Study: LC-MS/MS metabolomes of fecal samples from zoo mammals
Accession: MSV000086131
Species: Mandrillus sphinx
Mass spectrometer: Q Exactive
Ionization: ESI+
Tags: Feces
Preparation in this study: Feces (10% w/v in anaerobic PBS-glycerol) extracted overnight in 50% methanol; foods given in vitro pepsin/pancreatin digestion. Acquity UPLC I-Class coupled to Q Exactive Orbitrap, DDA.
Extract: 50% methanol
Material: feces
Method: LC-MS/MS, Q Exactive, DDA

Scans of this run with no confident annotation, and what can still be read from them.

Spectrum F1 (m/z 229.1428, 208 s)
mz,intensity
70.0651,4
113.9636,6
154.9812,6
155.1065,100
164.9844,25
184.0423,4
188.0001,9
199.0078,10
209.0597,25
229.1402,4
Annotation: Best ion formula, uncertain: C12H21O4+. This ion alone may not settle the call.
Fragment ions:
155.1065: C9H15O2+ loss of C3H6O2

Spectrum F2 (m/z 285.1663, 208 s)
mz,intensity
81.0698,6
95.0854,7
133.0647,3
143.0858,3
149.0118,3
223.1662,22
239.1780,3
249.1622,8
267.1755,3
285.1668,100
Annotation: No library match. No confident formula. By mass alone: 143.0858 C11H11+, 95.0854 C7H11+, 81.0698 C6H9+.

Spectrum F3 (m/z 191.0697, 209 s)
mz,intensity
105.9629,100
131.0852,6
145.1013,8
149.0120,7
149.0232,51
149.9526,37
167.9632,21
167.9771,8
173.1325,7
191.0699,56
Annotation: Best ion formula, uncertain: C11H11O3+. Possibly formed in the source. Much of the strong signal is not assigned to this ion.

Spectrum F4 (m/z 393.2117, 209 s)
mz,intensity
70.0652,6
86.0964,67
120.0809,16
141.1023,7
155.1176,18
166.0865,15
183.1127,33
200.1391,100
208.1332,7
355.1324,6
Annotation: [M+H]+ of C19H28N4O5; a weak lead is Asn-Leu-Phe, CC(C)CC(NC(=O)C(N)CC(N)=O)C(=O)NC(Cc1ccccc1)C(=O)O or something close to it.
Fragment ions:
70.0652: C4H8N+
86.0964: C5H12N+
120.0809: C8H10N+
141.1023: C7H13N2O+
155.1176: C8H15N2O+
166.0865: C9H12NO2+
183.1127: C9H15N2O2+
200.1391: C9H18N3O2+ loss of C10H11NO3
208.1332: C12H18NO2+ loss of C7H11N3O3
Candidates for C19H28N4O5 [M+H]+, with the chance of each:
Asn-Ile-Phe, CCC(C)C(NC(=O)C(N)CC(N)=O)C(=O)NC(Cc1ccccc1)C(=O)O (0.06)
Asn-Leu-Phe, CC(C)CC(NC(=O)C(N)CC(N)=O)C(=O)NC(Cc1ccccc1)C(=O)O (0.05)
not listed (0.89)

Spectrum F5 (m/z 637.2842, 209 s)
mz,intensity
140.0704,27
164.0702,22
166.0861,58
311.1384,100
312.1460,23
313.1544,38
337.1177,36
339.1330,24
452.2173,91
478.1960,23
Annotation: Best ion formula, uncertain: C33H41N4O9+. This scan alone may not settle the call.
Fragment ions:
140.0704: C7H10NO2+
164.0702: C9H10NO2+
166.0861: C9H12NO2+
311.1384: C18H19N2O3+
312.1460: C18H20N2O3+•
313.1544: C18H21N2O3+
337.1177: C19H17N2O4+
339.1330: C19H19N2O4+
452.2173: C25H30N3O5+ loss of C8H11NO4
478.1960: C26H28N3O6+ loss of C7H13NO3

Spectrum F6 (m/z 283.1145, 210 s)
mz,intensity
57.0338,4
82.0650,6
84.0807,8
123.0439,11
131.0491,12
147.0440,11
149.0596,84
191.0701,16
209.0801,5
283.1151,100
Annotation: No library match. No confident formula. By mass alone: 82.0650 C5H8N+.

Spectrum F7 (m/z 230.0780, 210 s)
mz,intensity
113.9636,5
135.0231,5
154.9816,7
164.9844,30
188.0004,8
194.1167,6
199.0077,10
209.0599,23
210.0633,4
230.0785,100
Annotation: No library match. No confident formula.

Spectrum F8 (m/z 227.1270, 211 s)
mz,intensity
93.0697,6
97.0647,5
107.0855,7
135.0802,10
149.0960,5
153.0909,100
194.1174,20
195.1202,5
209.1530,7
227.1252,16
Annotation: Likely formula C12H18O4 ([M+H]+, ion C12H19O4+).
Fragment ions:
93.0697: C7H9+ loss of C5H10O4
97.0647: C6H9O+ loss of C6H10O3
107.0855: C8H11+ loss of C4H8O4
135.0802: C9H11O+ loss of C3H8O3
149.0960: C10H13O+ loss of C2H6O3
153.0909: C9H13O2+ loss of C3H6O2
227.1252: C12H19O4+ (precursor)

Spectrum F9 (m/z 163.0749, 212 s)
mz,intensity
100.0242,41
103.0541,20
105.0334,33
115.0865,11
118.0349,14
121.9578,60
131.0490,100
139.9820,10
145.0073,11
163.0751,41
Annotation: Best ion formula, uncertain: C10H11O2+.

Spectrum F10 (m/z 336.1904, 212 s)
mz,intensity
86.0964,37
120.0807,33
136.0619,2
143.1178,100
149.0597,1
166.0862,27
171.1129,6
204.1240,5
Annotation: [M+H]+ of C17H25N3O4; a weak lead is Gly-Leu-Phe, CC(C)CC(NC(=O)CN)C(=O)NC(Cc1ccccc1)C(=O)O or something close to it.
Fragment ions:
86.0964: C5H12N+
120.0807: C8H10N+
143.1178: C7H15N2O+ loss of C10H11NO3
166.0862: C9H12NO2+ loss of C8H14N2O2
171.1129: C8H15N2O2+ loss of C9H11NO2
Candidates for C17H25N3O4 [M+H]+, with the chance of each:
Gly-Ile-Phe, CCC(C)C(NC(=O)CN)C(=O)NC(Cc1ccccc1)C(=O)O (0.22)
Gly-Leu-Phe, CC(C)CC(NC(=O)CN)C(=O)NC(Cc1ccccc1)C(=O)O (0.19)
not listed (0.59)

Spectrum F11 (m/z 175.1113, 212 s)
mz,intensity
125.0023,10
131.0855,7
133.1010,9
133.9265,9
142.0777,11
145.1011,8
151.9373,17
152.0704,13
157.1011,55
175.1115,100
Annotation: Best ion formula, uncertain: C12H15O+.
Fragment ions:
131.0855: C10H11+ loss of C2H4O
133.1010: C10H13+ loss of C2H2O
142.0777: C11H10+•
145.1011: C11H13+ loss of CH2O
157.1011: C12H13+ loss of H2O
175.1115: C12H15O+ (precursor)

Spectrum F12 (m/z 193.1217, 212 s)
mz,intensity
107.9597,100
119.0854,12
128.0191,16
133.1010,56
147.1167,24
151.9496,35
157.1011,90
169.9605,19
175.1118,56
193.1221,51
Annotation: Composition C12H17O2+; not identified further.
Fragment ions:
119.0854: C9H11+ loss of C3H6O2
133.1010: C10H13+ loss of C2H4O2
147.1167: C11H15+ loss of CH2O2
157.1011: C12H13+ loss of 2 H2O
175.1118: C12H15O+ loss of H2O
193.1221: C12H17O2+ (precursor)

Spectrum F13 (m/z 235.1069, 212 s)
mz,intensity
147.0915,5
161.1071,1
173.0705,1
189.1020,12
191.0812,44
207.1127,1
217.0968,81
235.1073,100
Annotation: [M+H]+ of C12H14N2O3; best candidate, uncertain: 4-(2-hydroxyethyl)-6,7-dimethyl-1H-quinoxaline-2,3-dione, Cc1cc2[nH]c(=O)c(=O)n(CCO)c2cc1C.
Fragment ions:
147.0915: C9H11N2+ loss of C3H4O3
189.1020: C11H13N2O+ loss of CH2O2
191.0812: C10H11N2O2+ loss of C2H4O
217.0968: C12H13N2O2+ loss of H2O
235.1073: C12H15N2O3+ (precursor)
Candidates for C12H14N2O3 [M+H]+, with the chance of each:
4-(2-hydroxyethyl)-6,7-dimethyl-1H-quinoxaline-2,3-dione, Cc1cc2[nH]c(=O)c(=O)n(CCO)c2cc1C (0.56)
not listed (0.44)

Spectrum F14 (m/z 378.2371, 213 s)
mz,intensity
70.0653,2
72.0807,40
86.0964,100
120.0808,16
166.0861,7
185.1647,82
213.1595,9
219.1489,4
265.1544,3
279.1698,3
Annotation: [M+H]+ of C20H31N3O4; a weak lead is Val-Ile-Phe, CCC(C)C(NC(=O)C(N)C(C)C)C(=O)NC(Cc1ccccc1)C(=O)O or something close to it. Likely class: Polypeptides.
Fragment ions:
72.0807: C4H10N+
86.0964: C5H12N+
120.0808: C8H10N+
166.0861: C9H12NO2+
185.1647: C10H21N2O+ loss of C10H11NO3
213.1595: C11H21N2O2+ loss of C9H11NO2
Candidates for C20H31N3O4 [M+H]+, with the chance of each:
Val-Leu-Phe, CC(C)CC(NC(=O)C(N)C(C)C)C(=O)NC(Cc1ccccc1)C(=O)O (0.19)
Val-Ile-Phe, CCC(C)C(NC(=O)C(N)C(C)C)C(=O)NC(Cc1ccccc1)C(=O)O (0.08)
not listed (0.73)

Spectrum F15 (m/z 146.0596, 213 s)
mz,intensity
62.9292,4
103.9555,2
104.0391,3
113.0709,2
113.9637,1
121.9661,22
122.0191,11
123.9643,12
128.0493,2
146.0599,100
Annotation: Composition C9H8NO+; not identified further. Possibly formed in the source.

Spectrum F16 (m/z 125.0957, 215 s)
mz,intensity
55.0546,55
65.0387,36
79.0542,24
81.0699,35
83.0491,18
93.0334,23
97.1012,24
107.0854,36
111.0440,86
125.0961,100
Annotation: Composition C8H13O+; not identified further.
Fragment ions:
55.0546: C4H7+ loss of C4H6O
65.0387: C5H5+ loss of C3H8O
79.0542: C6H7+ loss of C2H6O
81.0699: C6H9+ loss of C2H4O
83.0491: C5H7O+ loss of C3H6
97.1012: C7H13+ loss of CO
107.0854: C8H11+ loss of H2O
125.0961: C8H13O+ (precursor)

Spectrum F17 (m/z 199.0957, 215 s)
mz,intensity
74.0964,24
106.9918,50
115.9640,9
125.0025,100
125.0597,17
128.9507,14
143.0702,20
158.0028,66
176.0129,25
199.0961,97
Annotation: Best ion formula, uncertain: C10H15O4+. This ion alone may not settle the call. Much of the strong signal is not assigned to this ion.

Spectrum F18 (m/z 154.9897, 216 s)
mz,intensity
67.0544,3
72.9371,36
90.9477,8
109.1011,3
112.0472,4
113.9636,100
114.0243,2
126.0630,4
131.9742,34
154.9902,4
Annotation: Likely inorganic or metal-containing ion.

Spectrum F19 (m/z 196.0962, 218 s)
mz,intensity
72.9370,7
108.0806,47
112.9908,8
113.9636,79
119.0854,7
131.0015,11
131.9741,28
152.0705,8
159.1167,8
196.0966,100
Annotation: Best ion formula, uncertain: C10H14NO3+. This ion alone may not settle the call.

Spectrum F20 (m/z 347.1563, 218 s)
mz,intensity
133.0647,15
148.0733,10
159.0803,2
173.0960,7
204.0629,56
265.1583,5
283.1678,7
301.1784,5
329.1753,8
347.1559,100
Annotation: Best ion formula, uncertain: C16H24N2NaO5+.
Fragment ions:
133.0647: C9H9O+
148.0733: C7H11NNaO+ loss of C9H13NO4
159.0803: C11H11O+ loss of C5H13N2NaO4
173.0960: C12H13O+ loss of C4H11N2NaO4
204.0629: C9H11NNaO3+ loss of C7H13NO2
347.1559: C16H24N2NaO5+ (precursor)

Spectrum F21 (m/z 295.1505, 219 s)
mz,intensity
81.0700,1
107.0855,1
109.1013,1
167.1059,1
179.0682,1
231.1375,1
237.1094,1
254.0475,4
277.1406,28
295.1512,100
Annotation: Best ion formula, uncertain: C14H24NaO5+.
Fragment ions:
81.0700: C6H9+
107.0855: C8H11+ loss of C6H13NaO5
109.1013: C8H13+ loss of C6H11NaO5
167.1059: C10H15O2+ loss of C4H9NaO3
237.1094: C11H18NaO4+ loss of C3H6O
277.1406: C14H22NaO4+ loss of H2O
295.1512: C14H24NaO5+ (precursor)

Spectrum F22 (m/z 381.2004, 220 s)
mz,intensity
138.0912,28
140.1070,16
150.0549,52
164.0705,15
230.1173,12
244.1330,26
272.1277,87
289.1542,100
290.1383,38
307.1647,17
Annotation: Likely formula C19H28N2O6 ([M+H]+, ion C19H29N2O6+).
Fragment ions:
138.0912: C8H12NO+
140.1070: C8H14NO+
150.0549: C8H8NO2+
164.0705: C9H10NO2+
230.1173: C14H16NO2+ loss of C5H13NO4
244.1330: C15H18NO2+ loss of C4H11NO4
272.1277: C16H18NO3+ loss of C3H11NO3
289.1542: C16H21N2O3+ loss of C3H8O3
290.1383: C16H20NO4+ loss of C3H9NO2
307.1647: C16H23N2O4+ loss of C3H6O2

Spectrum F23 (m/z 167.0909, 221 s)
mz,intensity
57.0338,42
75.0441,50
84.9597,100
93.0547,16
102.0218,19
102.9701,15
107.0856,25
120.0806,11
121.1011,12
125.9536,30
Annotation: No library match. No confident formula. By mass alone: 107.0856 C8H11+, 93.0547 C3H9O3+, 75.0441 C3H7O2+.

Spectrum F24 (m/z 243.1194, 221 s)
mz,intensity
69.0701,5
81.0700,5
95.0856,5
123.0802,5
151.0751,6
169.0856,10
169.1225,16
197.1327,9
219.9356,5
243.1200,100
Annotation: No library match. No confident formula. By mass alone: 81.0700 C6H9+, 69.0701 C5H9+.

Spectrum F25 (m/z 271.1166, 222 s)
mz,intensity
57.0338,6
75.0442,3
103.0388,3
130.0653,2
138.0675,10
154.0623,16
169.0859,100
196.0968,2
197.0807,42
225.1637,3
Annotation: [M+H]+ of C13H18O6; best candidate, uncertain: [2-(3,4,5-trimethoxyphenyl)-1,3-dioxolan-4-yl]methanol, COc1cc(C2OCC(CO)O2)cc(OC)c1OC.
Fragment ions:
57.0338: C3H5O+
154.0623: C8H10O3+•
169.0859: C9H13O3+ loss of C4H6O3
197.0807: C10H13O4+ loss of C3H6O2
Candidates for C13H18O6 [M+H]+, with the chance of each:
[2-(3,4,5-trimethoxyphenyl)-1,3-dioxolan-4-yl]methanol, COc1cc(C2OCC(CO)O2)cc(OC)c1OC (0.56)
not listed (0.44)

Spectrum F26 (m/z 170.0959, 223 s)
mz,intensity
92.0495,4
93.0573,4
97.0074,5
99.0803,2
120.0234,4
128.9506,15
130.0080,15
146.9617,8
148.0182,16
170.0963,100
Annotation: Best ion formula, uncertain: C12H12N+.

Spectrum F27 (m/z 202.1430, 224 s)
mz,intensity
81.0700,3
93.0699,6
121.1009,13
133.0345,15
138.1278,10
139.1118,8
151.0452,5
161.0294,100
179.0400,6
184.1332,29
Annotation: Likely formula C10H19NO3 ([M+H]+, ion C10H20NO3+). Much of the strong signal is not assigned to this ion.

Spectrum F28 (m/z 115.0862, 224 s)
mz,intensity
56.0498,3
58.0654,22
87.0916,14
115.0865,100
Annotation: [M+H]+ of C5H10N2O; best candidate, uncertain: 1,3-Dimethyl-2-imidazolidinone, CN1CCN(C)C1=O.
Fragment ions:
56.0498: C3H6N+ loss of C2H5NO
58.0654: C3H8N+ loss of C2H3NO
87.0916: C4H11N2+ loss of CO
115.0865: C5H11N2O+ (precursor)
Candidates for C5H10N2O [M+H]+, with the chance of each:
1,3-Dimethyl-2-imidazolidinone, CN1CCN(C)C1=O (0.68)
1-methylpiperazin-2-one, CN1CCNCC1=O (0.07)
not listed (0.25)

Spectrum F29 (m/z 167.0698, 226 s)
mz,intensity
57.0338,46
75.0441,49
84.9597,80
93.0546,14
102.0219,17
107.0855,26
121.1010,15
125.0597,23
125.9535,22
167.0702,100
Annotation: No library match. No confident formula. Neutral losses: C2H2O to 125.0597. By mass alone: 125.0597 C7H9O2+, 107.0855 C8H11+, 93.0546 C3H9O3+, 75.0441 C3H7O2+, 57.0338 C3H5O+.

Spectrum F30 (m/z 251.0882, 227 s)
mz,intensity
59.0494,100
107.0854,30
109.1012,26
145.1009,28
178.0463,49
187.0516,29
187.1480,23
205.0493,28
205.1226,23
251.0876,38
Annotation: Composition C11H16NaO5+; not identified further. This ion alone may not settle the call.

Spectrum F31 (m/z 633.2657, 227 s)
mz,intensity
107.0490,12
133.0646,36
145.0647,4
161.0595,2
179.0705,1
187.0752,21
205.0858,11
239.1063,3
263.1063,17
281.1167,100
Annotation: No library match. Candidate ion formulas, none certain: C36H41O10+ (score 0.26, explains 100%). By mass alone: 107.0490 C7H7O+.

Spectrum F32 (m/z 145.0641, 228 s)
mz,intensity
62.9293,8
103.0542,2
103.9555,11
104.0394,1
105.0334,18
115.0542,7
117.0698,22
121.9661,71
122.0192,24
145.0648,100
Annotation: Composition C10H9O+; not identified further.

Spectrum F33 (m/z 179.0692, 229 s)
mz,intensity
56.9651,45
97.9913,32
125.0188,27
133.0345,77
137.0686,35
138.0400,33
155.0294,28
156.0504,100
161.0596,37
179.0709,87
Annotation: Best ion formula, uncertain: C10H11O3+. This spectrum alone may not be enough to confirm it. Much of the strong signal is not assigned to this ion.

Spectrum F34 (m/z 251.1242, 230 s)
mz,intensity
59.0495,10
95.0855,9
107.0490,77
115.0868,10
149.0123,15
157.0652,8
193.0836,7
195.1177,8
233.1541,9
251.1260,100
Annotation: Best ion formula, uncertain: C12H20NaO4+.
Fragment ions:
59.0495: C3H7O+ loss of C9H13NaO3
95.0855: C7H11+ loss of C5H9NaO4
107.0490: C7H7O+ loss of C5H13NaO3
193.0836: C9H14NaO3+ loss of C3H6O
251.1260: C12H20NaO4+ (precursor)
